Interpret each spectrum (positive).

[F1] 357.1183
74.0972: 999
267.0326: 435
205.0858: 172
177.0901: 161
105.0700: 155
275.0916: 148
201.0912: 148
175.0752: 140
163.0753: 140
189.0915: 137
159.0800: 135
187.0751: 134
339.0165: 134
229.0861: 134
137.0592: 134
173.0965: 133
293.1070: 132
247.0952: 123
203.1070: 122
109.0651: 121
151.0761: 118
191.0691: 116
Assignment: Peaks explained: 275.0916 C15H15O5+, 205.0858 C12H13O3+, 201.0912 C13H13O2+, 105.0700 C8H9+. Ion formula probably C16H21O9+. (p = 0.65). Retention 2.9 min.
Structure candidates for C16H20O9 [M+H]+, most likely first: Veranisatin B, COC(=O)C1(O)C2CC3(C(C)CCC3(O)C13COC3=O)C(O)C(=O)O2, p=0.37 | something else, p=0.63

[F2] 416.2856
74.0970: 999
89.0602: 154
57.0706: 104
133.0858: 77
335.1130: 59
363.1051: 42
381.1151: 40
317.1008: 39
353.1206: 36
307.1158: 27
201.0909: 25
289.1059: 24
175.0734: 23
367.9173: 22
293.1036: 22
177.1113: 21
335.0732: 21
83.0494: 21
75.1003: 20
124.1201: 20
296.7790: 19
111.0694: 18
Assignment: Ion formula probably C18H42NO9+. Class: Organooxygen compounds. A better scan would help confirm this. (p = 0.82). Retention 2.8 min.

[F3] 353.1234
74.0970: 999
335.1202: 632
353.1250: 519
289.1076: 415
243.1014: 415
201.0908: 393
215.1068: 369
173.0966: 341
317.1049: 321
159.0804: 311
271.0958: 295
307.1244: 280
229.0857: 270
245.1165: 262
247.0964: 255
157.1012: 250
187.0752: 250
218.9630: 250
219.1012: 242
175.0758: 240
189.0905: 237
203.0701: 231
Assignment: Losses from the precursor: CH2O2 + H2O to 289.1076. Assigned ions: 289.1076 C16H17O5+, 243.1014 C15H15O3+, 215.1068 C14H15O2+, 201.0908 C13H13O2+. C17H21O8+; most likely C17H20O8 as [M+H]+. No structure assigned. (p = 0.85). Retention 2.9 min.

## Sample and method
Source given for the study: environmental samples
Acquired on: Q Exactive
Material: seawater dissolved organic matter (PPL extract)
Setting: CTD cast seawater
Method: LC-MS/MS positive mode, Q Exactive
Title: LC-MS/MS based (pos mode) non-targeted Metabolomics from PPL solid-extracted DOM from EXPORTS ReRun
Tags: dom, EXPORTS, Marine Metabolomics
Repository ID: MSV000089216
